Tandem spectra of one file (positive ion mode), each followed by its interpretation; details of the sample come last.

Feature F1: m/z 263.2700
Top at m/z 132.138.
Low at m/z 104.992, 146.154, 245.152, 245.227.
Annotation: Tentative composition C14H35N2O2+. Confidence 0.74. Retention 25.0 min.
Peak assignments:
  132.138 C7H18NO+

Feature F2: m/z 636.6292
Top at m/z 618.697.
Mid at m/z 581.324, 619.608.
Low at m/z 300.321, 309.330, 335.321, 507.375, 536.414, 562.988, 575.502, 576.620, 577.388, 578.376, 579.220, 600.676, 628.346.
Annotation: Tentative composition C41H82NO3+. A better scan would help confirm this. Some main peaks are unassigned, so the spectrum may be mixed. Retention 25.0 min.

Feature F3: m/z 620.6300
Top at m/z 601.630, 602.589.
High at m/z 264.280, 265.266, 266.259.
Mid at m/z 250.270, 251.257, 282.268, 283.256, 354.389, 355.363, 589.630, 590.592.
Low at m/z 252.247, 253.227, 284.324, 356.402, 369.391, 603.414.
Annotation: Likely inorganic or metal-containing ion. A better scan would help confirm this. Confidence 0.78. Retention 25.0 min.

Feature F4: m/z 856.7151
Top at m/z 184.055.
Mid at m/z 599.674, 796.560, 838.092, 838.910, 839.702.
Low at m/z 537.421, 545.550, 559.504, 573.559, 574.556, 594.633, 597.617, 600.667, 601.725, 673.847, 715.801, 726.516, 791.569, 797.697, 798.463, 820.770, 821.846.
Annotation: Tentative composition C50H99NO7P+. A better scan would help confirm this. Retention 25.1 min.

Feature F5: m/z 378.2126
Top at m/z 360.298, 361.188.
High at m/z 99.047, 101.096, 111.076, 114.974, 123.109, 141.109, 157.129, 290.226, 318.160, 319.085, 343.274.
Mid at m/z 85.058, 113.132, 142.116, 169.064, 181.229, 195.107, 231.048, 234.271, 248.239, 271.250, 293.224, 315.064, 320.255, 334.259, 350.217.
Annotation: Tentative composition C17H32NO8+. A better scan would help confirm this. Retention 25.1 min.

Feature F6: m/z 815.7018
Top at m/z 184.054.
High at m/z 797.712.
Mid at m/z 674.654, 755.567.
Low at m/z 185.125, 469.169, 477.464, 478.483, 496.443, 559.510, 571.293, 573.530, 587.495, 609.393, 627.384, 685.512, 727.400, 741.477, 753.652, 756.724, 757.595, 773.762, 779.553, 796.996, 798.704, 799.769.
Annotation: Ion formula C47H96N2O6P+; adduct and structure open. A better scan would help confirm this. Retention 25.1 min.

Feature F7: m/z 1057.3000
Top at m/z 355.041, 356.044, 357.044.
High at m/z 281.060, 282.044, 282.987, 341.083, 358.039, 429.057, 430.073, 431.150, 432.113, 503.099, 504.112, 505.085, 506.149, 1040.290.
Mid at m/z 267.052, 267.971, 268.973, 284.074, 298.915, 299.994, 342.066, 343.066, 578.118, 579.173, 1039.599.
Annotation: Likely siloxane background ion. A better scan would help confirm this. Confidence 0.93. Retention 25.1 min.

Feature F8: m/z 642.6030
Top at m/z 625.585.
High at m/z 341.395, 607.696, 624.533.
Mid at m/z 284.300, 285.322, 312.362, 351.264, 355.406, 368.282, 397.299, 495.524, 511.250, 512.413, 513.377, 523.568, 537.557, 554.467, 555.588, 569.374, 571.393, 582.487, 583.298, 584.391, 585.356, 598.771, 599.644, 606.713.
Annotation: Tentative composition C39H80NO5+. Retention 25.2 min.

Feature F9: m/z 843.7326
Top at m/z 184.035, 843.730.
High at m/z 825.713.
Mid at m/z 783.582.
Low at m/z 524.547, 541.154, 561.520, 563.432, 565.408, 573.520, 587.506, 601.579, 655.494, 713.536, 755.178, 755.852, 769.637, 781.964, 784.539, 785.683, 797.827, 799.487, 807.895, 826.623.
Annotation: Ion formula C49H100N2O6P+; adduct and structure open. A better scan would help confirm this. Retention 25.3 min.

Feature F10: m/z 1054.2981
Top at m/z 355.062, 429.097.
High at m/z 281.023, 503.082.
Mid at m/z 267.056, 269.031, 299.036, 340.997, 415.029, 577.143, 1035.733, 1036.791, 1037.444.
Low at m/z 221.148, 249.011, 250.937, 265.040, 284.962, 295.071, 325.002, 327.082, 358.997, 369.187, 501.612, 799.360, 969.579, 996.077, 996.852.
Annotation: Likely siloxane background ion. A better scan would help confirm this. Confidence 0.93. Retention 25.3 min.

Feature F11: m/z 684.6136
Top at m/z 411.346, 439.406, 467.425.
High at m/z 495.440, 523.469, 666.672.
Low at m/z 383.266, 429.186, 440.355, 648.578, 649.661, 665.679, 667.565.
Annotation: Tentative composition C41H82NO6+. A better scan would help confirm this. Retention 25.3 min.

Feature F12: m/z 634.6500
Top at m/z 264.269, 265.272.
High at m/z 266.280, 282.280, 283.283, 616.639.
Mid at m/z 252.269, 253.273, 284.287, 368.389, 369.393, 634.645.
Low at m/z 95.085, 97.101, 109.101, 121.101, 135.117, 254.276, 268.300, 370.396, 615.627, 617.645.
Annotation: Tentative composition C42H84NO2+. Some main peaks are unassigned, so the spectrum may be mixed. Retention 25.4 min.

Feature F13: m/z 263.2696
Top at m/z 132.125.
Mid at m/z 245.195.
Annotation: Tentative composition C14H35N2O2+. A better scan would help confirm this. Confidence 0.73. Retention 25.4 min.

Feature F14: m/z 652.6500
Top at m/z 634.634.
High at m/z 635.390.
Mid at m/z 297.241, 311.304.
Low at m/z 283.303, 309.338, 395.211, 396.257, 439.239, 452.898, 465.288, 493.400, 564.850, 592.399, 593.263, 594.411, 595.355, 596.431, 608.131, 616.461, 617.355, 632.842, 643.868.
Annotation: Tentative composition C42H84NO3+. What was isolated is the M+2 isotope of that ion. Retention 25.4 min.

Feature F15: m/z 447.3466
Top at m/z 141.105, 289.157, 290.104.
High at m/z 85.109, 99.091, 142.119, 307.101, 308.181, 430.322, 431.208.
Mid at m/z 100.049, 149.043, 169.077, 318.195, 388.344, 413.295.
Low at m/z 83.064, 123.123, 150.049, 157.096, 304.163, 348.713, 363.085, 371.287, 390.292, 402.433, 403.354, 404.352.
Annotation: Tentative composition C28H47O4+. A better scan would help confirm this. Some main peaks are unassigned, so the spectrum may be mixed. Retention 25.5 min.

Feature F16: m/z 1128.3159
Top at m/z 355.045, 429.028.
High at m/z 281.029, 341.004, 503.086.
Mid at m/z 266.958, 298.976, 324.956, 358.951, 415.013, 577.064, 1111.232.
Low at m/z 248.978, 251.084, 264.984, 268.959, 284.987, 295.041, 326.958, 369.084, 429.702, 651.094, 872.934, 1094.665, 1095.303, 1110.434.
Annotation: Likely siloxane background ion. A better scan would help confirm this. Confidence 0.93. Retention 25.5 min.

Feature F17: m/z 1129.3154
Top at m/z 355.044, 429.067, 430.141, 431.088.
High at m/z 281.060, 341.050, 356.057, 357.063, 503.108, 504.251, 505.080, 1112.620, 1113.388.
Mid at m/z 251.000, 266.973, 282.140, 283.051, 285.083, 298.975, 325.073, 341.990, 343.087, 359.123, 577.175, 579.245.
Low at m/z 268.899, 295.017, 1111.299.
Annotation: Likely siloxane background ion. A better scan would help confirm this. Confidence 0.93. Retention 25.7 min.

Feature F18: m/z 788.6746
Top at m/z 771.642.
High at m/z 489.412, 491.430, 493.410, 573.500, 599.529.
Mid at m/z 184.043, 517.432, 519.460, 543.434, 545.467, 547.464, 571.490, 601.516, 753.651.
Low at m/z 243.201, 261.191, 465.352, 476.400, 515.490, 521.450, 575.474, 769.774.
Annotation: Tentative composition C49H90NO6+. Retention 25.7 min.

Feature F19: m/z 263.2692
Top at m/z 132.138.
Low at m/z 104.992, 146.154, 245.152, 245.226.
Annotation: Tentative composition C14H35N2O2+. Confidence 0.74. Retention 25.8 min.
Peak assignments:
  132.138 C7H18NO+

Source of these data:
Acquired on: LTQ Velos ETD
Method: LC-MS/MS lipidomics, positive mode
Run type: pooled QC
Data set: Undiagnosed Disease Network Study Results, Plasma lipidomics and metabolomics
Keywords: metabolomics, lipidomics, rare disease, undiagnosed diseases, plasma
